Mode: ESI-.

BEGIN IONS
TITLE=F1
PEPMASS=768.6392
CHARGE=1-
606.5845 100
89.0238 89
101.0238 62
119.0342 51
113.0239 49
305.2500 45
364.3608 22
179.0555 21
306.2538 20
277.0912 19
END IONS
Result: Likely the lipid HexCer 39:1;O2 (C45H87NO8, [M-H]-). RT = 12.7 min CE 25.
Peak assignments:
- 89.0238 C3H5O3-
- 101.0238 C4H5O3-
- 113.0239 C5H5O3-
- 305.2500 C20H33O2-
- 606.5845 C39H76NO3-

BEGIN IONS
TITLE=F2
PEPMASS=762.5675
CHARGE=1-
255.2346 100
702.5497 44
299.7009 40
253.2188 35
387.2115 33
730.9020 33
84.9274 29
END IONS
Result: Tentative composition C41H81NO9P-. RT = 12.7 min CE 25.
Peak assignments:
- 253.2188 C16H29O2-
- 255.2346 C16H31O2-
- 387.2115 C23H32O3P-

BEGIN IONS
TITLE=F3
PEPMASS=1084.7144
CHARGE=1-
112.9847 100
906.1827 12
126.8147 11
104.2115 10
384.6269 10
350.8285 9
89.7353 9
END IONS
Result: Ion formula C56H103NNaO17-; adduct and structure open. This ion alone may not settle the call. RT = 12.7 min CE 25.

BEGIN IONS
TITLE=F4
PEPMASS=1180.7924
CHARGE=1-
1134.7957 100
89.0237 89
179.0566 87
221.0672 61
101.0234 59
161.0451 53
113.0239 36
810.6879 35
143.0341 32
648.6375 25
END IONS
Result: Likely formula C60H111NO18 ([M+HCOO]-, ion C61H112NO20-). The selected precursor is its M+2 isotope peak. RT = 12.7 min CE 25.

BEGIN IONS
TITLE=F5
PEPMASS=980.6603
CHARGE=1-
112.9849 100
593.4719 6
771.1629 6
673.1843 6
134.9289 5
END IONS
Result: Tentative composition C52H96NNaO12P-. This ion alone may not settle the call. RT = 12.9 min CE 25.

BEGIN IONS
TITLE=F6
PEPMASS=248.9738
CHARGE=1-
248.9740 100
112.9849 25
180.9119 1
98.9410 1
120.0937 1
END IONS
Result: Reads as inorganic or metal-containing ion. RT = 13.0 min CE 25.

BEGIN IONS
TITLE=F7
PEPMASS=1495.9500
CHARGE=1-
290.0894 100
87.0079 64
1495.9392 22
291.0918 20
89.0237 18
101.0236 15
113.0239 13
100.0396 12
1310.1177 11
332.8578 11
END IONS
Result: Tentatively GM2 d20:1/24:0, CCCCCCCCCCCCCCCC=CC(O)C(COC1OC(CO)C(OC2OC(CO)C(OC3OC(CO)C(O)C(O)C3NC(C)=O)C(OC3(C(=O)O)CC(O)C(NC(C)=O)C(C(O)C(O)CO)O3)C2O)C(O)C1O)NC(=O)CCCCCCCCCCCCCCCCCCCCCCC or a related isomer (C75H137N3O26, [M-H]-). The selected precursor is its M+1 isotope peak. RT = 13.0 min CE 25.

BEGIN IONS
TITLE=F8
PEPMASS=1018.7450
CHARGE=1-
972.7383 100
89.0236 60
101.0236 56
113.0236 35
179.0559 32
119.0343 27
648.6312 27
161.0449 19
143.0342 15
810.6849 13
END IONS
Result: Ion formula C55H104NO15-; adduct and structure open. RT = 13.0 min CE 25.

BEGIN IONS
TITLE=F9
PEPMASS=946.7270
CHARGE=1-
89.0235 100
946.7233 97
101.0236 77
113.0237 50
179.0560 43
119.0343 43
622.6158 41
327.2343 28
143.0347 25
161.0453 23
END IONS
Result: Tentative composition C52H100NO13-. This ion alone may not settle the call. RT = 13.1 min CE 25.

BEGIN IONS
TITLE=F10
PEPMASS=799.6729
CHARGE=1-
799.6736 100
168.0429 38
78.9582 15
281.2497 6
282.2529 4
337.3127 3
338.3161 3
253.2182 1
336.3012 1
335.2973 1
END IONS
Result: Likely formula C46H93N2O6P ([M-H]-, ion C46H92N2O6P-). RT = 13.1 min CE 25.
Peak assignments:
- 168.0429 C4H11NO4P-
- 281.2497 C18H33O2-
- 337.3127 C22H41O2-
- 799.6736 precursor

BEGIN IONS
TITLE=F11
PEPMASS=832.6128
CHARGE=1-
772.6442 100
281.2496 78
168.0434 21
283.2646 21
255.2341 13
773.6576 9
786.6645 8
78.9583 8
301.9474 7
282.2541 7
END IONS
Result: Tentative composition C45H87NO10P-. The spectrum may be mixed. RT = 13.2 min CE 25.
Peak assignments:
- 78.9583 O3P-
- 168.0434 C4H11NO4P-
- 255.2341 C16H31O2-
- 281.2496 C18H33O2-
- 283.2646 C18H35O2-

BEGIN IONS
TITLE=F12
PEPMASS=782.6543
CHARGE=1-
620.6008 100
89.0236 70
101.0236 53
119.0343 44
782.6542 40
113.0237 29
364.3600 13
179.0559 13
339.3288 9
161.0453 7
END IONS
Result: Lipid HexCer 40:1;O2 (C46H89NO8, [M-H]-); chains and positions are not fixed. RT = 13.2 min CE 25.

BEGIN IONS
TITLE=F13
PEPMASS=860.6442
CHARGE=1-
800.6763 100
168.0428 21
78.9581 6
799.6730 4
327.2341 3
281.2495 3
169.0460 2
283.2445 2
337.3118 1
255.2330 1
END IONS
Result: Tentative composition C47H91NO10P-. Much of the strong signal is not assigned to this ion. The spectrum may be mixed. RT = 13.2 min CE 25.

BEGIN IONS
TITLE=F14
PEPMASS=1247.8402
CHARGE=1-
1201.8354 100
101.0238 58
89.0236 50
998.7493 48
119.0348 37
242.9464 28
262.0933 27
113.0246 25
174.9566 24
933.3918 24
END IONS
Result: Neutral losses: CH2O2 to 1201.8354. RT = 13.3 min CE 25.

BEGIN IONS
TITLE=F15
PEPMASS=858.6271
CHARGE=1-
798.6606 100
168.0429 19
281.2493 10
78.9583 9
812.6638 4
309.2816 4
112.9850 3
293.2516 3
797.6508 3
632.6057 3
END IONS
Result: Tentative composition C47H89NO10P-. This ion alone may not settle the call. Much of the strong signal is not assigned to this ion. The spectrum may be mixed. RT = 13.4 min CE 25.

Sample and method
Organism or sample type: Homo sapiens
Instrument: ABI Sciex 6600 TripleTOF
Material: Cultured cells
Strain: PLC/PRF/5 (PLC) hepatocellular carcinoma cell line
Genotype: circLARP2 knockout
Sample: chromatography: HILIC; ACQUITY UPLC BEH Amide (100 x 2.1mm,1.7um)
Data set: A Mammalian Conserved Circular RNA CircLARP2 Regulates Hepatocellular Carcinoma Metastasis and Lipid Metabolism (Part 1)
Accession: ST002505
